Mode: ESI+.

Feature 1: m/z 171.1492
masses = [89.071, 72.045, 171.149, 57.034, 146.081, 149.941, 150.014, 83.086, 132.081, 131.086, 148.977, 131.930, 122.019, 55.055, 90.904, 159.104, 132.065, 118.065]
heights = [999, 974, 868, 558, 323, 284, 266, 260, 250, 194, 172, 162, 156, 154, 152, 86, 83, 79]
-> Ion C9H19N2O+, likely [M+H]+ of C9H18N2O; structure open. RT 311 s.
Peak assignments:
- 55.055 C4H7+
- 57.034 C3H5O+
- 72.045 C3H6NO+
- 83.086 C6H11+
- 89.071 C3H9N2O+
- 171.149 C9H19N2O+ (precursor)

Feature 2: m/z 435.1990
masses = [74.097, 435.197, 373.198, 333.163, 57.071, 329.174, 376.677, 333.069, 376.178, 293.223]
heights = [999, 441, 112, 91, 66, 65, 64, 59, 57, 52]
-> Ion formula probably C21H32NaO8+. This ion alone may not settle the call. Some main peaks are unassigned, so the spectrum may be mixed. RT 313 s.

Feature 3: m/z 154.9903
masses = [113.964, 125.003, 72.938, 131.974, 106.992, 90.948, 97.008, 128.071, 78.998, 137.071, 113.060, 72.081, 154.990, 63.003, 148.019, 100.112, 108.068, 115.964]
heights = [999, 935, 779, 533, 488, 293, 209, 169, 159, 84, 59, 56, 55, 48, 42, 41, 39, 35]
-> Probably not a sample metabolite as such: iron adduct ion, FeC4H7N2O+. RT 313 s.

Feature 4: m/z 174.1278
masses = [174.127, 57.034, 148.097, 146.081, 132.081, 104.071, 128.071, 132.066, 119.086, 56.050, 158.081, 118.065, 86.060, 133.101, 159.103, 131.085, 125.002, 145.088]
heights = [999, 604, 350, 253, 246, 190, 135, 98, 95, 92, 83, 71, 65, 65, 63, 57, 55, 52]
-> Ion formula probably C12H16N+. Some main peaks are unassigned, so the spectrum may be mixed. RT 313 s.

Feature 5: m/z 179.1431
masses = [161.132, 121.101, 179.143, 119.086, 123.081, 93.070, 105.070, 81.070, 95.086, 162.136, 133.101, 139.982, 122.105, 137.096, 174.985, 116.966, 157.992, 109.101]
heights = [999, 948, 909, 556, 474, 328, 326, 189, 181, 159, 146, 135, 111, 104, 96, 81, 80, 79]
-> Ion C12H19O+, likely [M+H]+ of C12H18O; structure open. RT 314 s.
Peak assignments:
- 81.070 C6H9+
- 93.070 C7H9+
- 95.086 C7H11+
- 105.070 C8H9+
- 109.101 C8H13+
- 119.086 C9H11+
- 123.081 C8H11O+
- 137.096 C9H13O+
- 161.132 C12H17+
- 179.143 C12H19O+ (precursor)

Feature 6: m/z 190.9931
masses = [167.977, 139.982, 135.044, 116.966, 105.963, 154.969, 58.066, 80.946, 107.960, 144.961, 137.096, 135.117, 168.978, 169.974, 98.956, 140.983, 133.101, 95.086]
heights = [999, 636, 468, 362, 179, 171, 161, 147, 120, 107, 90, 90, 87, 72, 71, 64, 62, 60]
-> Reads as inorganic or metal-containing ion. RT 315 s.

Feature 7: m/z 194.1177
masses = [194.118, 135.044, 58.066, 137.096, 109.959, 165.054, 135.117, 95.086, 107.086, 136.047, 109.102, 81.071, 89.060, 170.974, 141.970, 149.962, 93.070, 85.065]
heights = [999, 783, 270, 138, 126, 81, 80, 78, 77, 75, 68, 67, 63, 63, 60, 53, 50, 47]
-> Ion C11H16NO2+, likely [M+H]+ of C11H15NO2; structure open. RT 315 s.
Peak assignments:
- 58.066 C3H8N+
- 81.071 C6H9+
- 85.065 C5H9O+
- 93.070 C7H9+
- 95.086 C7H11+
- 107.086 C8H11+
- 109.102 C8H13+
- 135.044 C8H7O2+
- 135.117 C10H15+
- 137.096 C9H13O+
- 194.118 C11H16NO2+ (precursor)

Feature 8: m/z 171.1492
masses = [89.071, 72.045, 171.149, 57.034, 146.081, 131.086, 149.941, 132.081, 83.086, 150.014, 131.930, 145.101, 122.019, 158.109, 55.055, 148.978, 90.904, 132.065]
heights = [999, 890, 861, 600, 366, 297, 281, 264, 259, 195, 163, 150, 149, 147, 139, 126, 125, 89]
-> Ion C9H19N2O+, likely [M+H]+ of C9H18N2O; structure open. RT 317 s.
Peak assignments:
- 55.055 C4H7+
- 57.034 C3H5O+
- 72.045 C3H6NO+
- 83.086 C6H11+
- 89.071 C3H9N2O+
- 171.149 C9H19N2O+ (precursor)

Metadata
Source given for the study: environmental samples
Acquired on: Q Exactive HF
Preparation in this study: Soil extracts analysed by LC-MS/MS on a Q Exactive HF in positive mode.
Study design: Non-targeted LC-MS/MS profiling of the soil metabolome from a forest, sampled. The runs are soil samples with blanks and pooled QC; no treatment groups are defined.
Run details: material: forest soil; setting: forest; method: positive mode LC-MS/MS, Q Exactive HF
Data set: Tuebingen Forest Soil Meta-Metabolome
Keywords: Soil, Meta-Metabolome
